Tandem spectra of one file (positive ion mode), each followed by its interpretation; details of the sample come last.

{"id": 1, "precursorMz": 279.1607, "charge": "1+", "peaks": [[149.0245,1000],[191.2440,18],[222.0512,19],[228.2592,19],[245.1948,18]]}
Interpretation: Ion C16H23O4+, likely [M+H]+ of C16H22O4; structure open. Class: Benzene and substituted derivatives. RT 375 s.
Chance of each structure for C16H22O4 [M+H]+: Dibutyl phthalate, CCCCOC(=O)c1ccccc1C(=O)OCCCC (0.31) | Diisobutyl phthalate, CC(C)COC(=O)c1ccccc1C(=O)OCC(C)C (0.07) | Octyl hydrogen phthalate, CCCCCCCCOC(=O)c1ccccc1C(=O)O (0.06) | other (0.56)
Annotated peaks: 149.0245 = C8H5O3+

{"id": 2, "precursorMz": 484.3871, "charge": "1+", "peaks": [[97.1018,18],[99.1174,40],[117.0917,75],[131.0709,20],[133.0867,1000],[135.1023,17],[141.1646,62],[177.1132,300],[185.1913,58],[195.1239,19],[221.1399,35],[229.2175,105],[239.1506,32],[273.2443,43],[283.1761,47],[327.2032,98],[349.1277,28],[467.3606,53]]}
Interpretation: [M+NH4]+ of C24H50O8; a weak lead is CCCCCCCCCCOCCOCCOCCOCCOCCOCCOCCO or something close to it. RT 366 s.
Chance of each structure for C24H50O8 [M+NH4]+: CCCCCCCCCCOCCOCCOCCOCCOCCOCCOCCO (0.56) | CC(C)CCCCCCCOCCOCCOCCOCCOCCOCCOCCO (0.04) | other (0.40)
Annotated peaks: 467.3606 = C24H51O8+ loss of NH3 | 327.2032 = C14H31O8+ | 283.1761 = C12H27O7+ | 229.2175 = C14H29O2+ | 185.1913 = C12H25O+ | 177.1132 = C8H17O4+ | 141.1646 = C10H21+ | 133.0867 = C6H13O3+ | 117.0917 = C6H13O2+ | 99.1174 = C7H15+

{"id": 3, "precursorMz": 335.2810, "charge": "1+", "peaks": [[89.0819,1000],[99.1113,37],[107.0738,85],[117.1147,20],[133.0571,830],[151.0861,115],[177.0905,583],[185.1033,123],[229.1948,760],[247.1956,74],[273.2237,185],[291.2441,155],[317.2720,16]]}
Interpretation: Ion formula C18H39O5+; adduct and structure open. A better scan would help confirm this. Some main peaks are unassigned, so the spectrum may be mixed. RT 388 s.

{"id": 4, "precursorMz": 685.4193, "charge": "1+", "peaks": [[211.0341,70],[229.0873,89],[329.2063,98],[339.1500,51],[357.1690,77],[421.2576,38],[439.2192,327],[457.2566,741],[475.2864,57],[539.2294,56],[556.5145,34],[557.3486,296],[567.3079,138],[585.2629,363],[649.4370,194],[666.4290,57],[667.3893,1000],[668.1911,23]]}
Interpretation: Tentative composition C36H61O12+. A better scan would help confirm this. Some main peaks are unassigned, so the spectrum may be mixed. RT 370 s.

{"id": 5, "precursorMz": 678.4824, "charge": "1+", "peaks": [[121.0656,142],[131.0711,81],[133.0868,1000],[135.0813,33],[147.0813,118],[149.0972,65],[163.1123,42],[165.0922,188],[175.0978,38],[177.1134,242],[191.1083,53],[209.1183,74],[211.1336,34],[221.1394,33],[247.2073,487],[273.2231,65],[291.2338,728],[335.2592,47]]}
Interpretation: [M+NH4]+ of C35H64O11; a weak lead is CCCCCCCCCc1ccc(OCCOCCOCCOCCOCCOCCOCCOCCOCCOCCO)cc1 or something close to it. Class: Phenol ethers. RT 395 s.
Chance of each structure for C35H64O11 [M+NH4]+: CCCCCCCCCc1ccc(OCCOCCOCCOCCOCCOCCOCCOCCOCCOCCO)cc1 (0.34) | CC(C)CC(C)CC(C)c1ccc(OCCOCCOCCOCCOCCOCCOCCOCCOCCOCCO)cc1 (0.06) | CCC(C)CCC(CC)c1ccc(OCCOCCOCCOCCOCCOCCOCCOCCOCCOCCO)cc1 (0.06) | CCCCCCC(C)(C)c1ccc(OCCOCCOCCOCCOCCOCCOCCOCCOCCOCCO)cc1 (0.04) | CC(C)CCCCCCc1ccc(OCCOCCOCCOCCOCCOCCOCCOCCOCCOCCO)cc1 (0.03) | other (0.47)
Annotated peaks: 335.2592 = C21H35O3+ | 291.2338 = C19H31O2+ | 273.2231 = C19H29O+ | 247.2073 = C17H27O+ | 209.1183 = C12H17O3+ | 191.1083 = C12H15O2+ | 177.1134 = C8H17O4+ | 165.0922 = C10H13O2+ | 163.1123 = C11H15O+ | 149.0972 = C10H13O+ | 147.0813 = C10H11O+ | 133.0868 = C6H13O3+ | 131.0711 = C6H11O3+ | 121.0656 = C8H9O+

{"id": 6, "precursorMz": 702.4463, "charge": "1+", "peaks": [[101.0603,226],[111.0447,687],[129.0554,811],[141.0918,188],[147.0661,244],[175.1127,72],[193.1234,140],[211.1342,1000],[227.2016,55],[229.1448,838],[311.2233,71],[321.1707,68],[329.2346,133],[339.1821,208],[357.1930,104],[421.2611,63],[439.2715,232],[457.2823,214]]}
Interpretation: Ion C36H64NO12+, likely [M+NH4]+ of C36H60O12; structure open. RT 375 s.
Annotated peaks: 457.2823 = C24H41O8+ | 439.2715 = C24H39O7+ | 421.2611 = C24H37O6+ | 357.1930 = C18H29O7+ | 339.1821 = C18H27O6+ | 329.2346 = C18H33O5+ | 321.1707 = C18H25O5+ | 311.2233 = C18H31O4+ | 229.1448 = C12H21O4+ | 227.2016 = C14H27O2+ | 211.1342 = C12H19O3+ | 193.1234 = C12H17O2+ | 175.1127 = C12H15O+ | 147.0661 = C6H11O4+ | 141.0918 = C8H13O2+ | 129.0554 = C6H9O3+ | 111.0447 = C6H7O2+ | 101.0603 = C5H9O2+

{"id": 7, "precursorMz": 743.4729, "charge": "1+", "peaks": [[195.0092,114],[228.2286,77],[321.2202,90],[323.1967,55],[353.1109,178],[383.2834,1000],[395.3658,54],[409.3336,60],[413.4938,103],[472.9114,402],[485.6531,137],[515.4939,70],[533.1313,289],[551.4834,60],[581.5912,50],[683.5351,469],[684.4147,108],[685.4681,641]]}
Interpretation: Tentative composition C38H67N2O12+. This ion alone may not settle the call. RT 375 s.
Annotated peaks: 685.4681 = C36H65N2O10+ loss of C2H2O2 | 551.4834 = C33H63N2O4+ | 409.3336 = C25H45O4+ | 395.3658 = C24H47N2O2+ | 383.2834 = C25H37NO2+• | 353.1109 = C13H21O11+ | 321.2202 = C18H29N2O3+

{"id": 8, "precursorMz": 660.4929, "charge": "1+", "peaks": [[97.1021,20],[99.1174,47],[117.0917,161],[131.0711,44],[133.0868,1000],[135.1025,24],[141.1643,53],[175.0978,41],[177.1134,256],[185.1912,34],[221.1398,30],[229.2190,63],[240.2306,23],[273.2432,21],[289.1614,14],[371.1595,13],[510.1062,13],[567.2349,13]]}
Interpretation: [M+NH4]+ of C32H66O12; a weak lead is CCCCCCCCCCOCCOCCOCCOCCOCCOCCOCCOCCOCCOCCOCCO or something close to it. RT 346 s.
Chance of each structure for C32H66O12 [M+NH4]+: CCCCCCCCCCOCCOCCOCCOCCOCCOCCOCCOCCOCCOCCOCCO (0.66) | CC(C)CCCCCCCOCCOCCOCCOCCOCCOCCOCCOCCOCCOCCOCCO (0.03) | other (0.31)
Annotated peaks: 177.1134 = C8H17O4+ | 175.0978 = C8H15O4+ | 141.1643 = C10H21+ | 133.0868 = C6H13O3+ | 131.0711 = C6H11O3+ | 117.0917 = C6H13O2+ | 99.1174 = C7H15+

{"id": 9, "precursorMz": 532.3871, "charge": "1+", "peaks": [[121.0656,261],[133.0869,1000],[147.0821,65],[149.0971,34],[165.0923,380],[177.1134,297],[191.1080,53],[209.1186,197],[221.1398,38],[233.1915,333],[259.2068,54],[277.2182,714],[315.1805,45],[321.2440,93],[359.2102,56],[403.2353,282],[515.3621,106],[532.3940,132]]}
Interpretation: [M+NH4]+ of C28H50O8, probably CC(C)(C)CC(C)(C)c1ccc(OCCOCCOCCOCCOCCOCCOCCO)cc1. RT 364 s.
Chance of each structure for C28H50O8 [M+NH4]+: CC(C)(C)CC(C)(C)c1ccc(OCCOCCOCCOCCOCCOCCOCCO)cc1 (0.74) | other (0.26)
Annotated peaks: 515.3621 = C28H51O8+ loss of NH3 | 403.2353 = C20H35O8+ (piece *c1ccc(OCCOCCOCCOCCOCCOCCOCCO)cc1) | 277.2182 = C18H29O2+ (piece *CCOCCOc1ccc(C(C)(C)CC(C)(C)C)cc1) | 259.2068 = C18H27O+ | 233.1915 = C16H25O+ (piece *CCOc1ccc(C(C)(C)CC(C)(C)C)cc1) | 209.1186 = C12H17O3+ | 191.1080 = C12H15O2+ | 165.0923 = C10H13O2+ | 147.0821 = C10H11O+ | 121.0656 = C8H9O+

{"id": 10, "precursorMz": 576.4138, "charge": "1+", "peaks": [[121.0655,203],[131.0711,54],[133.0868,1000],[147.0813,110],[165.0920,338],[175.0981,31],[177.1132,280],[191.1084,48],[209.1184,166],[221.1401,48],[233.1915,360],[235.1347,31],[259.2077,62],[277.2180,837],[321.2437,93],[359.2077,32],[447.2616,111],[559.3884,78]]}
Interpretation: [M+NH4]+ of C30H54O9; best candidate, uncertain: Anapoe-X-114, CC(C)(C)CC(C)(C)c1ccc(OCCOCCOCCOCCOCCOCCOCCOCCO)cc1. RT 359 s.
Chance of each structure for C30H54O9 [M+NH4]+: Anapoe-X-114, CC(C)(C)CC(C)(C)c1ccc(OCCOCCOCCOCCOCCOCCOCCOCCO)cc1 (0.61) | other (0.39)
Annotated peaks: 559.3884 = C30H55O9+ loss of NH3 | 447.2616 = C22H39O9+ | 277.2180 = C18H29O2+ | 259.2077 = C18H27O+ | 233.1915 = C16H25O+ | 221.1401 = C10H21O5+ | 209.1184 = C12H17O3+ | 191.1084 = C12H15O2+ | 177.1132 = C8H17O4+ | 165.0920 = C10H13O2+ | 147.0813 = C10H11O+ | 133.0868 = C6H13O3+ | 131.0711 = C6H11O3+ | 121.0655 = C8H9O+

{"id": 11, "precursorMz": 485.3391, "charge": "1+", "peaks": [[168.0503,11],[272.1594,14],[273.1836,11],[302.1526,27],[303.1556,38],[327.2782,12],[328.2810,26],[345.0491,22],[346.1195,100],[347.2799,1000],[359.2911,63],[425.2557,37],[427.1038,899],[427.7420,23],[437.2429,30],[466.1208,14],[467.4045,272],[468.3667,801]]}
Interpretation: Tentative composition C29H45N2O4+. A better scan would help confirm this. Some main peaks are unassigned, so the spectrum may be mixed. RT 363 s.

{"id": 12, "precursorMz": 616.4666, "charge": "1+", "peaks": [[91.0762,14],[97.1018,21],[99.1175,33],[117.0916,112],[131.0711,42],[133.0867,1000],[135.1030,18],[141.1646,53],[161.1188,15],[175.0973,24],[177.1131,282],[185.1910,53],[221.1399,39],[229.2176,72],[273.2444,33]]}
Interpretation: [M+NH4]+ of C30H62O11; a weak lead is CCCCCCCCCCOCCOCCOCCOCCOCCOCCOCCOCCOCCOCCO or something close to it. Class: Organooxygen compounds. RT 353 s.
Chance of each structure for C30H62O11 [M+NH4]+: CCCCCCCCCCOCCOCCOCCOCCOCCOCCOCCOCCOCCOCCO (0.59) | other (0.41)
Annotated peaks: 229.2176 = C14H29O2+ | 185.1910 = C12H25O+ | 177.1131 = C8H17O4+ | 141.1646 = C10H21+ | 133.0867 = C6H13O3+ | 131.0711 = C6H11O3+ | 117.0916 = C6H13O2+

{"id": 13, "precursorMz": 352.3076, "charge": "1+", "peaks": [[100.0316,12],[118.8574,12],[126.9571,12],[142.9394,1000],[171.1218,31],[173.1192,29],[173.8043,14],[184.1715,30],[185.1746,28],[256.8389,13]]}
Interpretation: Tentative composition C18H42NO5+. This ion alone may not settle the call. Some main peaks are unassigned, so the spectrum may be mixed. RT 388 s.

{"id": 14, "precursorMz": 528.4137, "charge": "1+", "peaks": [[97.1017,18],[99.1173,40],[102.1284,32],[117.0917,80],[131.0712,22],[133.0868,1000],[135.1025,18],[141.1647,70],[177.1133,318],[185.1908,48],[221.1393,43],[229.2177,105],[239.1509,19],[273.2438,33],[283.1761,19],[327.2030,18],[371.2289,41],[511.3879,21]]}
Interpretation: [M+NH4]+ of C26H54O9; a weak lead is CCCCCCCCCCOCCOCCOCCOCCOCCOCCOCCOCCO or something close to it. RT 361 s.
Chance of each structure for C26H54O9 [M+NH4]+: CCCCCCCCCCOCCOCCOCCOCCOCCOCCOCCOCCO (0.53) | CC(C)CCCCCCCOCCOCCOCCOCCOCCOCCOCCOCCO (0.04) | other (0.43)
Annotated peaks: 371.2289 = C16H35O9+ | 229.2177 = C14H29O2+ | 221.1393 = C10H21O5+ | 185.1908 = C12H25O+ | 177.1133 = C8H17O4+ | 141.1647 = C10H21+ | 133.0868 = C6H13O3+ | 117.0917 = C6H13O2+

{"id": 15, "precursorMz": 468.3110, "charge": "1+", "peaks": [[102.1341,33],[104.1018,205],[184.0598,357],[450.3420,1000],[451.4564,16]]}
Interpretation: Tentative composition C22H47NO7P+. A better scan would help confirm this. Some main peaks are unassigned, so the spectrum may be mixed. RT 382 s.

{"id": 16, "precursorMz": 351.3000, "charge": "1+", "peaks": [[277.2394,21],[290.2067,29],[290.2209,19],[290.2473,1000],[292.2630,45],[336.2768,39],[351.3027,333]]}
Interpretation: Tentative composition C19H40N2NaO2+. RT 397 s.
Chance of each structure for C19H40N2O2 [M+Na]+: N,N-dimethyl-3-(tetradecanoylamino)propan-1-amine oxide, CCCCCCCCCCCCCC(=O)NCCC[N+](C)(C)[O-] (0.30) | other (0.70)
Annotated peaks: 351.3027 = precursor | 292.2630 = C17H35NNaO+ loss of C2H5NO | 290.2473 = C17H33NNaO+ loss of C2H7NO

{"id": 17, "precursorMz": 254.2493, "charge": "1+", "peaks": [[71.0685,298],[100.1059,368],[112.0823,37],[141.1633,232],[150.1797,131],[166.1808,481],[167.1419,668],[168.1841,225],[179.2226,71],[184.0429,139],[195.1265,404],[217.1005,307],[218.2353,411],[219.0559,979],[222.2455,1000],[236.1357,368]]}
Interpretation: Tentative composition C16H32NO+. A better scan would help confirm this. Some main peaks are unassigned, so the spectrum may be mixed. RT 344 s.

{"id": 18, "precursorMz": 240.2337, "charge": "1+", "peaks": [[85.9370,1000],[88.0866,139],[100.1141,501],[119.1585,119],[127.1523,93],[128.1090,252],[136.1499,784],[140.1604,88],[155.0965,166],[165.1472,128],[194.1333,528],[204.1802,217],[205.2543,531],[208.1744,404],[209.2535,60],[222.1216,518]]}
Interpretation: Tentative composition C15H30NO+. A better scan would help confirm this. Some main peaks are unassigned, so the spectrum may be mixed. RT 402 s.

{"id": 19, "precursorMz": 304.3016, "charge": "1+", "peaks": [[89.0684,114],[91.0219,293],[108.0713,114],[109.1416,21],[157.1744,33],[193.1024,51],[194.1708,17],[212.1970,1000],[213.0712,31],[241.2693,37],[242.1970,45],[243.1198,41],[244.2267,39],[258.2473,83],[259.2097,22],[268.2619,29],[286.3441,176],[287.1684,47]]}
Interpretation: Tentative composition C21H38N+. A better scan would help confirm this. Some main peaks are unassigned, so the spectrum may be mixed. RT 387 s.

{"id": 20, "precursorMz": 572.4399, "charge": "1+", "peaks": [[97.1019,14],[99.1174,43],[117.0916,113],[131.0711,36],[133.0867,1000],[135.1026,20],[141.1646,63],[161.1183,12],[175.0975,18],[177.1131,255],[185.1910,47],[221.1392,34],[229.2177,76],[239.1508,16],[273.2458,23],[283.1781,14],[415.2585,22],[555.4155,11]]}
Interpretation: [M+NH4]+ of C28H58O10; a weak lead is CCCCCCCCCCOCCOCCOCCOCCOCCOCCOCCOCCOCCO or something close to it. RT 357 s.
Chance of each structure for C28H58O10 [M+NH4]+: CCCCCCCCCCOCCOCCOCCOCCOCCOCCOCCOCCOCCO (0.50) | CC(C)CCCCCCCOCCOCCOCCOCCOCCOCCOCCOCCOCCO (0.05) | other (0.45)
Annotated peaks: 229.2177 = C14H29O2+ | 185.1910 = C12H25O+ | 177.1131 = C8H17O4+ | 141.1646 = C10H21+ | 133.0867 = C6H13O3+ | 117.0916 = C6H13O2+ | 99.1174 = C7H15+

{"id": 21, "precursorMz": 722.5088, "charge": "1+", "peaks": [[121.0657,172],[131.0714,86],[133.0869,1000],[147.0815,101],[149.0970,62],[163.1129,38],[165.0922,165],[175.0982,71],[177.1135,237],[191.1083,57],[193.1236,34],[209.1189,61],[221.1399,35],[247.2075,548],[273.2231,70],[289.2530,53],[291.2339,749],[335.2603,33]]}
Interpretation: [M+NH4]+ of C37H68O12; a weak lead is CCCCCCCCCc1ccc(OCCOCCOCCOCCOCCOCCOCCOCCOCCOCCOCCO)cc1 or something close to it. RT 390 s.
Chance of each structure for C37H68O12 [M+NH4]+: CCCCCCCCCc1ccc(OCCOCCOCCOCCOCCOCCOCCOCCOCCOCCOCCO)cc1 (0.39) | CCCCCCC(C)(C)c1ccc(OCCOCCOCCOCCOCCOCCOCCOCCOCCOCCOCCO)cc1 (0.05) | CCC(C)CCC(CC)c1ccc(OCCOCCOCCOCCOCCOCCOCCOCCOCCOCCOCCO)cc1 (0.05) | CCCCCC(C)(CC)c1ccc(OCCOCCOCCOCCOCCOCCOCCOCCOCCOCCOCCO)cc1 (0.04) | other (0.47)
Annotated peaks: 291.2339 = C19H31O2+ | 273.2231 = C19H29O+ | 247.2075 = C17H27O+ | 209.1189 = C12H17O3+ | 191.1083 = C12H15O2+ | 177.1135 = C8H17O4+ | 175.0982 = C8H15O4+ | 165.0922 = C10H13O2+ | 149.0970 = C10H13O+ | 147.0815 = C10H11O+ | 133.0869 = C6H13O3+ | 131.0714 = C6H11O3+ | 121.0657 = C8H9O+

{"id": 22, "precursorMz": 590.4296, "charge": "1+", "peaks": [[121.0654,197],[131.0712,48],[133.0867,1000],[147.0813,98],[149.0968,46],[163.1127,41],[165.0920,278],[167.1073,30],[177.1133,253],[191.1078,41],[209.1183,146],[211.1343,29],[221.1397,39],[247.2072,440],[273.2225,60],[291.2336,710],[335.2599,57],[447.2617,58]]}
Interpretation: [M+NH4]+ of C31H56O9; a weak lead is CCCCCCCCCc1ccc(OCCOCCOCCOCCOCCOCCOCCOCCO)cc1 or something close to it. RT 403 s.
Chance of each structure for C31H56O9 [M+NH4]+: CCCCCCCCCc1ccc(OCCOCCOCCOCCOCCOCCOCCOCCO)cc1 (0.32) | CCCCCCC(C)(C)c1ccc(OCCOCCOCCOCCOCCOCCOCCOCCO)cc1 (0.06) | CCC(C)CCC(CC)c1ccc(OCCOCCOCCOCCOCCOCCOCCOCCO)cc1 (0.04) | CCCCC(CCCC)c1ccc(OCCOCCOCCOCCOCCOCCOCCOCCO)cc1 (0.04) | CCCCCC(C)(CC)c1ccc(OCCOCCOCCOCCOCCOCCOCCOCCO)cc1 (0.03) | other (0.51)
Annotated peaks: 447.2617 = C22H39O9+ | 291.2336 = C19H31O2+ | 273.2225 = C19H29O+ | 247.2072 = C17H27O+ | 209.1183 = C12H17O3+ | 191.1078 = C12H15O2+ | 165.0920 = C10H13O2+ | 163.1127 = C11H15O+ | 149.0968 = C10H13O+ | 147.0813 = C10H11O+ | 131.0712 = C6H11O3+ | 121.0654 = C8H9O+

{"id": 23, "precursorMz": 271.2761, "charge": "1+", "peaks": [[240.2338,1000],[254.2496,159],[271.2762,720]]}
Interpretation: [M+H]+ of C16H34N2O; a weak lead is N-[3-(methylamino)propyl]dodecanamide, CCCCCCCCCCCC(=O)NCCCNC or something close to it. RT 351 s.
Chance of each structure for C16H34N2O [M+H]+: N-[3-(methylamino)propyl]dodecanamide, CCCCCCCCCCCC(=O)NCCCNC (0.67) | other (0.33)
Annotated peaks: 271.2762 = precursor | 254.2496 = C16H32NO+ loss of NH3 | 240.2338 = C15H30NO+ loss of CH5N

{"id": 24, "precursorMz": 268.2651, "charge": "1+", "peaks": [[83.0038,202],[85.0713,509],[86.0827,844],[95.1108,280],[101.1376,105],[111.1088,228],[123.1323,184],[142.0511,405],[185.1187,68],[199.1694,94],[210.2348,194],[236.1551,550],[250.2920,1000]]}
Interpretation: Tentative composition C17H34NO+. A better scan would help confirm this. Some main peaks are unassigned, so the spectrum may be mixed. RT 392 s.

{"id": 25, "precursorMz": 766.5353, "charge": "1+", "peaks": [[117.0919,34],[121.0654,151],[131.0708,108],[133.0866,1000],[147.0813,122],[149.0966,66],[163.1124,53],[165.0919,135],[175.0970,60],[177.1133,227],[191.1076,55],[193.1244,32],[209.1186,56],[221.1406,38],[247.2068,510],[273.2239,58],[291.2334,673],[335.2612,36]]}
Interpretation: [M+NH4]+ of C39H72O13; a weak lead is CCCCCCCCCc1ccc(OCCOCCOCCOCCOCCOCCOCCOCCOCCOCCOCCOCCO)cc1 or something close to it. Class: Phenol ethers. RT 386 s.
Chance of each structure for C39H72O13 [M+NH4]+: CCCCCCCCCc1ccc(OCCOCCOCCOCCOCCOCCOCCOCCOCCOCCOCCOCCO)cc1 (0.36) | CCC(C)CCC(CC)c1ccc(OCCOCCOCCOCCOCCOCCOCCOCCOCCOCCOCCOCCO)cc1 (0.04) | CCCCCCC(C)(C)c1ccc(OCCOCCOCCOCCOCCOCCOCCOCCOCCOCCOCCOCCO)cc1 (0.03) | other (0.57)
Annotated peaks: 291.2334 = C19H31O2+ | 273.2239 = C19H29O+ | 247.2068 = C17H27O+ | 209.1186 = C12H17O3+ | 191.1076 = C12H15O2+ | 177.1133 = C8H17O4+ | 175.0970 = C8H15O4+ | 165.0919 = C10H13O2+ | 163.1124 = C11H15O+ | 149.0966 = C10H13O+ | 147.0813 = C10H11O+ | 133.0866 = C6H13O3+ | 131.0708 = C6H11O3+ | 121.0654 = C8H9O+

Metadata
Organism or sample type: Homo sapiens
Mass spectrometer: LTQ Orbitrap Velos
Material: cells
Strain: HEK293T
Time: 48 h
Project: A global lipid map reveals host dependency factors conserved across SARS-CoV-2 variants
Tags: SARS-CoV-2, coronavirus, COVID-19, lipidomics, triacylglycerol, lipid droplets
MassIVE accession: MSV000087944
